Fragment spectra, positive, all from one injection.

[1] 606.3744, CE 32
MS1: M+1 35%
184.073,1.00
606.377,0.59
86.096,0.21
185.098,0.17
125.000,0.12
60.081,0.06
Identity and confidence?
Tentatively the lipid PC 22:2;O (C30H56NO9P, [M+H]+). This scan alone may not settle the call. (p = 0.52). It comes off at 5.6 min.
Annotated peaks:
  60.081 C3H10N+
  86.096 C5H12N+
  125.000 C2H6O4P+
  184.073 C5H15NO4P+
  606.377 C30H57NO9P+ (precursor)

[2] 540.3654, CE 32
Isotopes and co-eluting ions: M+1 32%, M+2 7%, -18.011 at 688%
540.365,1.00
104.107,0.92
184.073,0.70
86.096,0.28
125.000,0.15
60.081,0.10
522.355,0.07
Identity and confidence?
C26H55NO8P+; most likely C26H54NO8P as [M+H]+. No structure assigned. (p = 0.95). It comes off at 5.6 min.
Annotated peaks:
  60.081 C3H10N+
  86.096 C5H12N+
  104.107 C5H14NO+
  125.000 C2H6O4P+
  184.073 C5H15NO4P+
  522.355 C26H53NO7P+ (H2O lost)
  540.365 C26H55NO8P+ (precursor)

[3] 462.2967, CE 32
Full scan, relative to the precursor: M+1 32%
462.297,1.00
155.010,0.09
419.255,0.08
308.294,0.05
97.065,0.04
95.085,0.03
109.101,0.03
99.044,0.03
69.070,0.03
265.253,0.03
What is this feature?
By mass alone: 109.101 C8H13+, 95.085 C7H11+, 69.070 C5H9+. Ranked ion formulas (unconfirmed): C23H45NO6P+, score 0.38. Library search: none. It comes off at 5.6 min.

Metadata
Organism: Mus musculus
Acquired on: Thermo Q Exactive HF hybrid Orbitrap
Sample: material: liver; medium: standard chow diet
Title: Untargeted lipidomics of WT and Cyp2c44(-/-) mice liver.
